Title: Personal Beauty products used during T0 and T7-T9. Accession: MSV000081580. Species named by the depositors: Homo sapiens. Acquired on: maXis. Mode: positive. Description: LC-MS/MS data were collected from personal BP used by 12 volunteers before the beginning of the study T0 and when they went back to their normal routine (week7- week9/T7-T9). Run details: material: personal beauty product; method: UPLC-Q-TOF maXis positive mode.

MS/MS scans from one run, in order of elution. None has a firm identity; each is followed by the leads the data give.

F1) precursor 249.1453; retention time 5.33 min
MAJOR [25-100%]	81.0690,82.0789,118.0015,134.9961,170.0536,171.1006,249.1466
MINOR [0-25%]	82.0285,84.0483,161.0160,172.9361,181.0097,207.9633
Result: Ion formula probably C13H22NaO3+. This ion alone may not settle the call.

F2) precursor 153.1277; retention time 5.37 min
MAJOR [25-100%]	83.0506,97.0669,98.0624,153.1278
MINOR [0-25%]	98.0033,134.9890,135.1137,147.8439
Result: Ion formula probably C10H17O+. Much of the strong signal is not assigned to this ion.

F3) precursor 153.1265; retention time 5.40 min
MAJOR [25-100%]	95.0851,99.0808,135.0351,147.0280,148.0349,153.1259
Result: Ion formula probably C10H17O+. A better scan would help confirm this.

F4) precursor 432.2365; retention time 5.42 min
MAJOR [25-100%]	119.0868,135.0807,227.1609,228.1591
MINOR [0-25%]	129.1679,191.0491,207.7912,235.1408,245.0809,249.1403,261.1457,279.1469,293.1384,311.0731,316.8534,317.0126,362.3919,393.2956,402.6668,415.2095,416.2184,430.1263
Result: The ion is C24H34NO6+. A better scan would help confirm this. Confidence 0.94.
Annotated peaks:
- 415.2095 C24H31O6+ (NH3 lost)
- 293.1384 C16H21O5+ (C8H13NO lost)
- 245.0809 C14H13O4+ (C10H21NO2 lost)
- 228.1591 C12H22NO3+
- 135.0807 C9H11O+
- 119.0868 C9H11+

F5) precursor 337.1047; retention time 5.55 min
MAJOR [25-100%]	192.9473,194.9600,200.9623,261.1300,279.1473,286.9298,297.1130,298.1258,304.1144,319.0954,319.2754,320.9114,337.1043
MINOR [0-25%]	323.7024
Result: The ion is C18H18NaO5+. This ion alone may not settle the call. Much of the strong signal is not assigned to this ion.

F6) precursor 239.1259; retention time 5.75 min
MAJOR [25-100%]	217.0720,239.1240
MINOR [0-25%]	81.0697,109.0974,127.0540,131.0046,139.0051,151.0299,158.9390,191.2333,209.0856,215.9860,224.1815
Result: By mass alone: 81.0697 C6H9+.

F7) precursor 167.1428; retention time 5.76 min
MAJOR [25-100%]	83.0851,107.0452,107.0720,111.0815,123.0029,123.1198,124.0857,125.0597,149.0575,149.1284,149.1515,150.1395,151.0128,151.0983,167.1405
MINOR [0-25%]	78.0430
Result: By mass alone: 111.0815 C7H11O+, 83.0851 C6H11+.

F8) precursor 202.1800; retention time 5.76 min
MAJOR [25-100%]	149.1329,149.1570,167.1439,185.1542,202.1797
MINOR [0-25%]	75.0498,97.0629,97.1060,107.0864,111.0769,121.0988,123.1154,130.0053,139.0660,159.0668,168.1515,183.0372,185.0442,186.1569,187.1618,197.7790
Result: [M+NH4]+ of C11H20O2; a weak lead is gamma-Undecalactone, CCCCCCCC1CCC(=O)O1 or something close to it.

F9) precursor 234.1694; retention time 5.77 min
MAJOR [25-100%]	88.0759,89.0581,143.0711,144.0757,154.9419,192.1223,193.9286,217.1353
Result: Ion formula probably C11H24NO4+. Much of the strong signal is not assigned to this ion.

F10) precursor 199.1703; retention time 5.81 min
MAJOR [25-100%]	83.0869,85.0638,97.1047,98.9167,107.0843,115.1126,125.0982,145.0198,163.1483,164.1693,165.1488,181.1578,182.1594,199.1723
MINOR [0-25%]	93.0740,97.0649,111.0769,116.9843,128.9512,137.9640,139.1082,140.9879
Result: Losses from the precursor: 2 H2O to 163.1483. By mass alone: 115.1126 C7H15O+, 83.0869 C6H11+.

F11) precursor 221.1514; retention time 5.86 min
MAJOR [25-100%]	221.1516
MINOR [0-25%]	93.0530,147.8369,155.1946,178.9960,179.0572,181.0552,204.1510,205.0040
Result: The ion is C12H22NaO2+. This ion alone may not settle the call. Much of the strong signal is not assigned to this ion.

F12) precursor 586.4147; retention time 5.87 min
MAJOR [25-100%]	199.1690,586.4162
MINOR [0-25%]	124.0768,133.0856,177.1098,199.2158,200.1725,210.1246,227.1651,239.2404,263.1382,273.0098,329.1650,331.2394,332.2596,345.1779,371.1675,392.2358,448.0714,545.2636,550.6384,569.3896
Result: Losses from the precursor: NH3 to 569.3896. By mass alone: 124.0768 C7H10NO+.

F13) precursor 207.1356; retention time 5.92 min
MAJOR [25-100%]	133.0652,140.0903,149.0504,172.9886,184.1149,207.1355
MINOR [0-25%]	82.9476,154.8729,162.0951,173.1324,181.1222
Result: Ion formula probably C11H20NaO2+. This ion alone may not settle the call. Much of the strong signal is not assigned to this ion.

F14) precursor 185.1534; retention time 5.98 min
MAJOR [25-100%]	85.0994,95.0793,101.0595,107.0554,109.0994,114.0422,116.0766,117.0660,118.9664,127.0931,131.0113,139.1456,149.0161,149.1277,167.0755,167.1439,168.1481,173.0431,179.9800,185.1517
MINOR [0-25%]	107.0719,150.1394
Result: Ion formula probably C11H21O2+. Much of the strong signal is not assigned to this ion.

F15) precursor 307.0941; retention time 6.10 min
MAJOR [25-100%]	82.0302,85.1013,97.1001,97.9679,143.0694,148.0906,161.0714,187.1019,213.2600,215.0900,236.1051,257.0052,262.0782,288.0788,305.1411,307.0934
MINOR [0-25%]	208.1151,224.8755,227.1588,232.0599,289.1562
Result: Losses from the precursor: C2H5NO2 to 232.0599. By mass alone: 97.1001 C7H13+, 85.1013 C6H13+.

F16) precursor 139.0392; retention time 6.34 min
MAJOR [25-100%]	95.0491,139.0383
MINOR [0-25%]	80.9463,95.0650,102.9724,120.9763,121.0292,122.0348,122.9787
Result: C7H7O3+; most likely C7H6O3 as [M+H]+. No structure assigned.

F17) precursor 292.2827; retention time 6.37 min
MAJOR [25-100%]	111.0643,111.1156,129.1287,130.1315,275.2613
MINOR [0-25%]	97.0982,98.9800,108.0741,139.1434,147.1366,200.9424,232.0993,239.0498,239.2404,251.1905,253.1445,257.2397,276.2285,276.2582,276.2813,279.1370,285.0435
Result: Ion formula probably C16H38NO3+. A better scan would help confirm this. Much of the strong signal is not assigned to this ion.

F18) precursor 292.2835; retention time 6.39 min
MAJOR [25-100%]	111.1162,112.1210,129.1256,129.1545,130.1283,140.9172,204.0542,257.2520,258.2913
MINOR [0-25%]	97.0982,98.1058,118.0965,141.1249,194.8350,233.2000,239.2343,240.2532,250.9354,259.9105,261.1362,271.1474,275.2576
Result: Ion formula probably C16H38NO3+. A better scan would help confirm this. Much of the strong signal is not assigned to this ion.

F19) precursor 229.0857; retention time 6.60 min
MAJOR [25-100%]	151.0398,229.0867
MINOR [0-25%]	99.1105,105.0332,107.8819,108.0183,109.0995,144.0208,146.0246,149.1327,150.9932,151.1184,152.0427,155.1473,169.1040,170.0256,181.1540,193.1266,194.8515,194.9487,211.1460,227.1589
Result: C14H13O3+; most likely C14H12O3 as [M+H]+. No structure assigned.

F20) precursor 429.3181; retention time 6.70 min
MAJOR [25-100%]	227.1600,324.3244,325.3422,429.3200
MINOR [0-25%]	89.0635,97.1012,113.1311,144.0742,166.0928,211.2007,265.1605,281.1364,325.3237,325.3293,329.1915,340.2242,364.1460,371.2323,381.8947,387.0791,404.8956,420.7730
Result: Ion formula probably C22H46NaO6+. This ion alone may not settle the call.

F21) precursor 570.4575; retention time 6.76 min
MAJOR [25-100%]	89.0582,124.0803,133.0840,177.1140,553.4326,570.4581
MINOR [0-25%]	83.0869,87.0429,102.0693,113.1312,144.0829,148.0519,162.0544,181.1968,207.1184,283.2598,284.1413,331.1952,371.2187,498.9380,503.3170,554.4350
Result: Ion formula probably C29H64NO9+. The call may need more than this one scan.

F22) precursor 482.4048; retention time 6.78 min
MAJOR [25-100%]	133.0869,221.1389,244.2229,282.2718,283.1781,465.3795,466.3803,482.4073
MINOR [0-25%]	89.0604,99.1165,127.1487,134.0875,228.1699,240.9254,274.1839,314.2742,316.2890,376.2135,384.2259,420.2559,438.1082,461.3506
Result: The ion is C25H56NO7+. A better scan would help confirm this. Much of the strong signal is not assigned to this ion.
